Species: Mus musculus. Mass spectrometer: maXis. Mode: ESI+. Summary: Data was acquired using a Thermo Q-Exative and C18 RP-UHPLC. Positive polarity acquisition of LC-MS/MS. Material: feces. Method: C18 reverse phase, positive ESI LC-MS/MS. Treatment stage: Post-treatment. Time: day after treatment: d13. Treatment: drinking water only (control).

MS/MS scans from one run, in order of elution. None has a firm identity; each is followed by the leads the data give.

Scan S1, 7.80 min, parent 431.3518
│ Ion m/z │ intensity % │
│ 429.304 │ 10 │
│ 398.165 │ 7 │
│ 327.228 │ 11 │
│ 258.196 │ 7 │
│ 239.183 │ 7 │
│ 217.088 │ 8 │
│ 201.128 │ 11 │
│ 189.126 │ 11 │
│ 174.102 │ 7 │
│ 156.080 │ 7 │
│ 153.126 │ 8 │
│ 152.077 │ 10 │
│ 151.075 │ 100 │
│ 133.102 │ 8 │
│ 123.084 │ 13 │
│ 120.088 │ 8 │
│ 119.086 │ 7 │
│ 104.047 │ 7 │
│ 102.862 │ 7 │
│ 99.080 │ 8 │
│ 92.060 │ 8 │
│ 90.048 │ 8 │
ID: Tentative composition C28H47O3+.
Peak formulas, by exact mass: 201.128 C14H17O+; 153.126 C10H17O+; 151.075 C9H11O2+; 133.102 C10H13+; 119.086 C9H11+; 99.080 C6H11O+

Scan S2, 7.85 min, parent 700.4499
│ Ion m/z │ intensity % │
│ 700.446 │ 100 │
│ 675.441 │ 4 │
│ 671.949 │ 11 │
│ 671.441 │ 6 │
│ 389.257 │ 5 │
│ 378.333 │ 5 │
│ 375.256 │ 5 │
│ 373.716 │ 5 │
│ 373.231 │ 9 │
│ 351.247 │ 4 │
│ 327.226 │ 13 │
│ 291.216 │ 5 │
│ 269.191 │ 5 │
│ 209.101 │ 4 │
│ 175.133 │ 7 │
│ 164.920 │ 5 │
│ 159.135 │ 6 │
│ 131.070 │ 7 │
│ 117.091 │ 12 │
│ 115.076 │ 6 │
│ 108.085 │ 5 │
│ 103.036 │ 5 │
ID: By mass alone: 117.091 C6H13O2+, 115.076 C6H11O2+.

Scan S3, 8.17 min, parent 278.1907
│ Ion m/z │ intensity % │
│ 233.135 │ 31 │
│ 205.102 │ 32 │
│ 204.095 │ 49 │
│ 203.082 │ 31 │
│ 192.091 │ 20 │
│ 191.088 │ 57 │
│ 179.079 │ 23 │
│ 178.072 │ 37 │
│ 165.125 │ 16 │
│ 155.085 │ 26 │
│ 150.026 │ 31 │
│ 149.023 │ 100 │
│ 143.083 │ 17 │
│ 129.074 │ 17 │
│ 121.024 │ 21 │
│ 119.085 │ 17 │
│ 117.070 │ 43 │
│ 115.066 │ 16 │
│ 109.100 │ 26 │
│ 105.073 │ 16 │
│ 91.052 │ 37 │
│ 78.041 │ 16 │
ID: Ion formula C20H24N+; adduct and structure open. Much of the strong signal is not assigned to this ion.

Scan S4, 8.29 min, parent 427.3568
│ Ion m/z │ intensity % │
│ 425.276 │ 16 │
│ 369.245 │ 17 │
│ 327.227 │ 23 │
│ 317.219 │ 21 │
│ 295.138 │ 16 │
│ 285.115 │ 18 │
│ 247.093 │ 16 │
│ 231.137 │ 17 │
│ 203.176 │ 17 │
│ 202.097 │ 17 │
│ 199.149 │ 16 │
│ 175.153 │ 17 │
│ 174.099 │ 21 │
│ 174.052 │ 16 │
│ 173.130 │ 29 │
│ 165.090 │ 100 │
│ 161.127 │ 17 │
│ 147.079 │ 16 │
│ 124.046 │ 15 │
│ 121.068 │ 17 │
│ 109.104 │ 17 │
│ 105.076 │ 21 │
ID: Tentative composition C29H47O2+. Much of the strong signal is not assigned to this ion.

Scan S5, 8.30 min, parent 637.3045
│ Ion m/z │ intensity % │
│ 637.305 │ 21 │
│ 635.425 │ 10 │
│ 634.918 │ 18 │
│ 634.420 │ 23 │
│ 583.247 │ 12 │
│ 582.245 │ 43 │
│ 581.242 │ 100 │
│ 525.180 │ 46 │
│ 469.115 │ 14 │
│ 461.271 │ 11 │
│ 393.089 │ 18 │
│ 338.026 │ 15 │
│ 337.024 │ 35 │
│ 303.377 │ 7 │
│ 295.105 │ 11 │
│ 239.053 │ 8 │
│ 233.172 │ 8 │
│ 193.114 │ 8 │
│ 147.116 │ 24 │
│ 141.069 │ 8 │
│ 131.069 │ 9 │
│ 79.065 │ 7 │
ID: Tentative composition C33H51O8P2+.
Peak formulas, by exact mass: 637.305 C33H51O8P2+ precursor; 581.242 C29H43O8P2+ (loss of C4H8); 525.180 C25H35O8P2+ (loss of C8H16); 469.115 C21H27O8P2+ (loss of C12H24); 295.105 C8H25O7P2+; 147.116 C11H15+; 141.069 C11H9+; 131.069 C6H11O3+
Ranked candidates for C33H50O8P2 [M+H]+: 0.47 CC(C)(C)c1ccc(OP2(=O)OCC3(CO2)COP(=O)(Oc2ccc(C(C)(C)C)cc2C(C)(C)C)OC3)c(C(C)(C)C)c1; 0.53 something else

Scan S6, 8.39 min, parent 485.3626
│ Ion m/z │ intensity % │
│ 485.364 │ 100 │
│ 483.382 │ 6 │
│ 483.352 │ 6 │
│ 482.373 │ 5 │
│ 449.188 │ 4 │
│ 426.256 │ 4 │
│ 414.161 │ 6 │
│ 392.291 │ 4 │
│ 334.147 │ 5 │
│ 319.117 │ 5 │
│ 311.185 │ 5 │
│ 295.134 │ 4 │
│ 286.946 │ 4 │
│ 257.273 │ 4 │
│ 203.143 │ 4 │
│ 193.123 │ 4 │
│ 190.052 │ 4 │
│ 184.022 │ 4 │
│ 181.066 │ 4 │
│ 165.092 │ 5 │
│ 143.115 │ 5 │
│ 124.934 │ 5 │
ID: Tentative composition C31H49O4+.

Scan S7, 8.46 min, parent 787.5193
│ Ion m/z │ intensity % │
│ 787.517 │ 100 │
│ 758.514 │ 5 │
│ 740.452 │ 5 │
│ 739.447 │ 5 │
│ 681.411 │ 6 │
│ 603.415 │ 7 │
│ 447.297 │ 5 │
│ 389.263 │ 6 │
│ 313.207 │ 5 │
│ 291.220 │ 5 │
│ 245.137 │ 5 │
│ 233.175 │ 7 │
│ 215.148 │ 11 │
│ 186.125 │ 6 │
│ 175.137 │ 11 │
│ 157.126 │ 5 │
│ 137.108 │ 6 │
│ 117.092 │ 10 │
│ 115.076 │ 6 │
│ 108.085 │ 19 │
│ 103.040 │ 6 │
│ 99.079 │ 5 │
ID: By mass alone: 137.108 C8H13N2+, 117.092 C6H13O2+, 115.076 C6H11O2+.

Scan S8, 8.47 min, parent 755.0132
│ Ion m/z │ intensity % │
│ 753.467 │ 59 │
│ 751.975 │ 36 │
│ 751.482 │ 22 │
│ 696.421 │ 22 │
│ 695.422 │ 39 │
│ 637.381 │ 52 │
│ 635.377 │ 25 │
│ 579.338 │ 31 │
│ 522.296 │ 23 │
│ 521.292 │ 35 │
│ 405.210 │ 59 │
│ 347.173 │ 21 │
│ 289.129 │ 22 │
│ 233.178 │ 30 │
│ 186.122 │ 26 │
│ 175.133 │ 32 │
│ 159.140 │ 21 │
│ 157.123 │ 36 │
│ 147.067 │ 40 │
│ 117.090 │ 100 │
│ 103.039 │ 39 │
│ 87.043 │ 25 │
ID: By mass alone: 157.123 C9H17O2+, 103.039 C4H7O3+, 87.043 C4H7O2+.

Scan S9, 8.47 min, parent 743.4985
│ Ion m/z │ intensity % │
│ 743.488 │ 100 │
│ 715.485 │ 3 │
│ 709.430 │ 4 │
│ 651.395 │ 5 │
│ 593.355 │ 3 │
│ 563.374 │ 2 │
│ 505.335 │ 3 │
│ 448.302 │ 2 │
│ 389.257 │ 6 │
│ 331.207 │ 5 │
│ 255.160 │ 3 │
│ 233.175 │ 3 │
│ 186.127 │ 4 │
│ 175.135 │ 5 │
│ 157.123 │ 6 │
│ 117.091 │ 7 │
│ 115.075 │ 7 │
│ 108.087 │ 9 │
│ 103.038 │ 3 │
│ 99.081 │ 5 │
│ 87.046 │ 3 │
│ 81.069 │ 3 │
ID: By mass alone: 103.038 C4H7O3+, 99.081 C6H11O+.

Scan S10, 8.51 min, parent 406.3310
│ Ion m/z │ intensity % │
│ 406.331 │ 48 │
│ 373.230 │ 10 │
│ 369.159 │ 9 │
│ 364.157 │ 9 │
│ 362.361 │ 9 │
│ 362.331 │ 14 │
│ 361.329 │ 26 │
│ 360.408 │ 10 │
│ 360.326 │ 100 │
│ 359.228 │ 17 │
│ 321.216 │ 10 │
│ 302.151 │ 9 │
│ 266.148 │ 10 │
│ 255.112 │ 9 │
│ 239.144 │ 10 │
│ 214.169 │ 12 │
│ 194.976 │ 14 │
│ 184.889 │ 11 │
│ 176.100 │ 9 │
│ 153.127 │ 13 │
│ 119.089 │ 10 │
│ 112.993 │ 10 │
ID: Ion formula C25H44NO3+; adduct and structure open.

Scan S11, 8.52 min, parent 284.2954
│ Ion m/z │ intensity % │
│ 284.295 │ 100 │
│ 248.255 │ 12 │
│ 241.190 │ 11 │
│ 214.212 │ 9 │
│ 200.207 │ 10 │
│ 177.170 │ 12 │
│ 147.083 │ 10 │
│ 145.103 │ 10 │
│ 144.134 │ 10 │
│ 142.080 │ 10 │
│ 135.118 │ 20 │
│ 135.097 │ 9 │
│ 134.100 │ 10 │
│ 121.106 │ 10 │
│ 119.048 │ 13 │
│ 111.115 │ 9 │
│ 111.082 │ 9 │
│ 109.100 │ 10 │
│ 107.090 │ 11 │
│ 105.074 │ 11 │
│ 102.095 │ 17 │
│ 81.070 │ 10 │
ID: Tentative composition C18H38NO+.

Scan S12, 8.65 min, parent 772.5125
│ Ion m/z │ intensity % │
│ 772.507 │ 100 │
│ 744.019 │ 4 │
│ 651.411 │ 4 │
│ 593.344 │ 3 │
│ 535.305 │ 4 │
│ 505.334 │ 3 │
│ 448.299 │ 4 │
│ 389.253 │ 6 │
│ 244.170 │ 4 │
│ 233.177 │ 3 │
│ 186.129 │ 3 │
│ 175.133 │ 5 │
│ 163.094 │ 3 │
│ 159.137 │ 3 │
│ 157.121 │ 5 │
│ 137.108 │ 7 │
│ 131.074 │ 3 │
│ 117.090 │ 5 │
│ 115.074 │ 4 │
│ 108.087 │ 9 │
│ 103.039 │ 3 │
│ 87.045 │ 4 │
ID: By mass alone: 137.108 C8H13N2+, 103.039 C4H7O3+.

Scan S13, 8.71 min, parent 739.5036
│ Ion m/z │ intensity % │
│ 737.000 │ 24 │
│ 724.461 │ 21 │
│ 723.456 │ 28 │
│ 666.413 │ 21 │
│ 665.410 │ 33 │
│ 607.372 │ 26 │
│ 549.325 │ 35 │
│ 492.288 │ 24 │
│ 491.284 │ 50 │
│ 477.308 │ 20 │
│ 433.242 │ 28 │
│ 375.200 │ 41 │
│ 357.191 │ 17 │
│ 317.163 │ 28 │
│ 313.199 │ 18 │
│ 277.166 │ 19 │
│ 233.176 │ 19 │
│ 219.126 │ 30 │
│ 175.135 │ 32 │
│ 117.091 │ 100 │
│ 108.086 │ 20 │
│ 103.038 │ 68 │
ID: By mass alone: 117.091 C6H13O2+, 103.038 C4H7O3+.

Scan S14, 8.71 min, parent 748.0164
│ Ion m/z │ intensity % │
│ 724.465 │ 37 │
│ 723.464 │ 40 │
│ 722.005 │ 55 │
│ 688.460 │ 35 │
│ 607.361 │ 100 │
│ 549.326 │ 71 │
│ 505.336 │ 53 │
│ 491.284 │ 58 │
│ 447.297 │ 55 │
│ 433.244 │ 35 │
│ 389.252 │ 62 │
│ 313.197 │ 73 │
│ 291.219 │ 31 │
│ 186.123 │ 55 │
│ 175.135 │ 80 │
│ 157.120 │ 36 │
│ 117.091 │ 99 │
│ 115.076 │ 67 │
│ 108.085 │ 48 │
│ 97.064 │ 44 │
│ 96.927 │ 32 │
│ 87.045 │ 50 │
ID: By mass alone: 117.091 C6H13O2+, 115.076 C6H11O2+, 87.045 C4H7O2+.

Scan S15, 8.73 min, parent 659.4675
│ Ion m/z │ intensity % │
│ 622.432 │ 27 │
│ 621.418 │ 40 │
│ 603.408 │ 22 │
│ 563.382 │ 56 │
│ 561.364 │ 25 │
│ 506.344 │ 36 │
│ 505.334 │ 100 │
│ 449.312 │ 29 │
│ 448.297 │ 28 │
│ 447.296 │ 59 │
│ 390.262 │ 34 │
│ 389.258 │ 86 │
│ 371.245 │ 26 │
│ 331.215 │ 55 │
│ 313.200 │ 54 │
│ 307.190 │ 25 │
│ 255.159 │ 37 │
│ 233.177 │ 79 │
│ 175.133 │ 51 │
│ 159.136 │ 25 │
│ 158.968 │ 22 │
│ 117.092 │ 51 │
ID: Losses from the precursor: C4H8 to 603.408. By mass alone: 117.092 C6H13O2+.

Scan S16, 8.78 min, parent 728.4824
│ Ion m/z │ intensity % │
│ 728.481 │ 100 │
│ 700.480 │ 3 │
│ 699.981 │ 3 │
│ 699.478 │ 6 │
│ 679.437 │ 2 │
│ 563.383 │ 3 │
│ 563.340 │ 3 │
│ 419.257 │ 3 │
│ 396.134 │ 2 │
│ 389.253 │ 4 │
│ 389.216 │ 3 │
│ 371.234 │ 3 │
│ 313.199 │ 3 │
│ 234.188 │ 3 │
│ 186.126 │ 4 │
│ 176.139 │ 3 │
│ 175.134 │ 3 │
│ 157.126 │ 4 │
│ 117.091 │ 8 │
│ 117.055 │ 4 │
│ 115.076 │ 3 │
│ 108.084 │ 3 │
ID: By mass alone: 117.091 C6H13O2+, 117.055 C5H9O3+, 115.076 C6H11O2+.

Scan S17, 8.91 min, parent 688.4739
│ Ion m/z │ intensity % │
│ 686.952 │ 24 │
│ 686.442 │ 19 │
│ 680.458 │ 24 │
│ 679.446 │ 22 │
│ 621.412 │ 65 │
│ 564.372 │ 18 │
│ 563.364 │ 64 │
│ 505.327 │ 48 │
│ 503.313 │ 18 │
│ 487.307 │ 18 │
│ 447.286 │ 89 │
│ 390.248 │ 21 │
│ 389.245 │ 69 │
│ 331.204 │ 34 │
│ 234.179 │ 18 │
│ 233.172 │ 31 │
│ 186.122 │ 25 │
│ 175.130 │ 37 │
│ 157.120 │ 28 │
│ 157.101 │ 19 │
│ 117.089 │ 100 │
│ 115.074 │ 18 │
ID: By mass alone: 157.101 C12H13+.

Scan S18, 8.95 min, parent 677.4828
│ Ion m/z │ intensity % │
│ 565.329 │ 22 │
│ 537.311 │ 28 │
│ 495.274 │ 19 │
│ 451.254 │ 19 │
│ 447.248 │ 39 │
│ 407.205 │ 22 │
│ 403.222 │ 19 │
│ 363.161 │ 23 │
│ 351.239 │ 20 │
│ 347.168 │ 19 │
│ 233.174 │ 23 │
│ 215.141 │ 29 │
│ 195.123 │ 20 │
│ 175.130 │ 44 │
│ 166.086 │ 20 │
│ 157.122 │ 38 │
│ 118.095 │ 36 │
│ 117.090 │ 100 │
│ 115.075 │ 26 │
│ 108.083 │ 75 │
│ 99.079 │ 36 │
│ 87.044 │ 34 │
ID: By mass alone: 87.044 C4H7O2+.

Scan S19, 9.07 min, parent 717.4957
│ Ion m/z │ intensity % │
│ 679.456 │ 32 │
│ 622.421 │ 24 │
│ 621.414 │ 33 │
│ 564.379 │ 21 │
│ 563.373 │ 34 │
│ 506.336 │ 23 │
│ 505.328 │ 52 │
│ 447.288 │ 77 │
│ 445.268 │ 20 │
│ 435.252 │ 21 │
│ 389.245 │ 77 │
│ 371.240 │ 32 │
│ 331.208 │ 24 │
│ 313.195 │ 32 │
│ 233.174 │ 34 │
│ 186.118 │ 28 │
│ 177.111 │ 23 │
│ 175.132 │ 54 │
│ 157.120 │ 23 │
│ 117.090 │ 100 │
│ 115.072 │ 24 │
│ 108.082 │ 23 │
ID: By mass alone: 108.082 C7H10N+.

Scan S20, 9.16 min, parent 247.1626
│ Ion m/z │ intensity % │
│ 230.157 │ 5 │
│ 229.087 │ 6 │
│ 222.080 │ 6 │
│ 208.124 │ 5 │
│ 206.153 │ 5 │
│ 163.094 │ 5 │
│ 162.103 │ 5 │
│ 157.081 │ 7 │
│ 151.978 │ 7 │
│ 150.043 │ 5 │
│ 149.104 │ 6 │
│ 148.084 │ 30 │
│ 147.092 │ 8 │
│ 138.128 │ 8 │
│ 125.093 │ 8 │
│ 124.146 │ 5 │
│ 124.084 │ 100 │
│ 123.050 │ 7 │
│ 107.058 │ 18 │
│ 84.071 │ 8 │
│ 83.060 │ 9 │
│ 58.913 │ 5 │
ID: Possibly a dimer of the ion at 124.084.

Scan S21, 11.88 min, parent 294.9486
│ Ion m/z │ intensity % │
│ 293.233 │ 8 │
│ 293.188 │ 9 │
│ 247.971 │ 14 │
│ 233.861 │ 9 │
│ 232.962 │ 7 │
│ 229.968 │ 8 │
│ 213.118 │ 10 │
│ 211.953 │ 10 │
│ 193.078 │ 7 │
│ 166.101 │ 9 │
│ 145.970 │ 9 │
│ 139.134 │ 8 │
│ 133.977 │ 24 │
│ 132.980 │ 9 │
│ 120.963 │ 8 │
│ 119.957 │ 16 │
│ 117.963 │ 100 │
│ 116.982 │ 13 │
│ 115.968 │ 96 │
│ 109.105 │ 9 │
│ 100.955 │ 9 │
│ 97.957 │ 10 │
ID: Likely inorganic or metal-containing ion.

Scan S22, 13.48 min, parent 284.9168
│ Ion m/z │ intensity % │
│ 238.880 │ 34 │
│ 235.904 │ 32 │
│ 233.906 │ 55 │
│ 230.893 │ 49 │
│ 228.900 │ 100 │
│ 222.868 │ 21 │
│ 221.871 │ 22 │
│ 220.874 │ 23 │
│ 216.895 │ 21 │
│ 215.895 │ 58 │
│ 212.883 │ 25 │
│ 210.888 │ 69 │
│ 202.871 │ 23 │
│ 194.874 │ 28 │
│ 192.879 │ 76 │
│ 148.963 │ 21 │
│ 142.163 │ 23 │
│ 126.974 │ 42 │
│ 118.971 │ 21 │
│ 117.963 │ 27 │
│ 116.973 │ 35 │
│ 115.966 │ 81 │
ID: Likely inorganic or metal-containing ion.

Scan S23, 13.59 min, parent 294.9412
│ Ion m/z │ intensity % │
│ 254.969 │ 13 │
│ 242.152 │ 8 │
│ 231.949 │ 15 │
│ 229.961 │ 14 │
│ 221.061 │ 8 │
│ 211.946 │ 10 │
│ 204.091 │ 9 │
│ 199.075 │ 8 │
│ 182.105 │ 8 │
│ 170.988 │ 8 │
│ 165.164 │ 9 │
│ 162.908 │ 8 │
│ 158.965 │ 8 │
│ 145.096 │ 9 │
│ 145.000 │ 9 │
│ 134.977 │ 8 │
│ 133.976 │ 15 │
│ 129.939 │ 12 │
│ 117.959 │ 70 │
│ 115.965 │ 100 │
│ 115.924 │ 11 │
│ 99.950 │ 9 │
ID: Likely inorganic or metal-containing ion.

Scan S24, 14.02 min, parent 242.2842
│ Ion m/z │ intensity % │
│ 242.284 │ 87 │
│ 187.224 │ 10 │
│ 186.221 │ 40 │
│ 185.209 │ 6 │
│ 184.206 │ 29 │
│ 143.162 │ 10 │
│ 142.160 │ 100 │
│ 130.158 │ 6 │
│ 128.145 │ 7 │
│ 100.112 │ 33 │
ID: [M]+ of C16H36N, probably Tetrabutylammonium, CCCC[N+](CCCC)(CCCC)CCCC. Class: Organonitrogen compounds.
Peak formulas, by exact mass: 242.284 C16H36N+ precursor; 186.221 C12H28N+ (loss of C4H8); 184.206 C12H26N+ (loss of C4H10); 142.160 C9H20N+ (loss of C7H16); 130.158 C8H20N+ (loss of C8H16); 100.112 C6H14N+ (loss of C10H22)
Ranked candidates for C16H36N [M]+: 0.81 Tetrabutylammonium, CCCC[N+](CCCC)(CCCC)CCCC; 0.19 something else
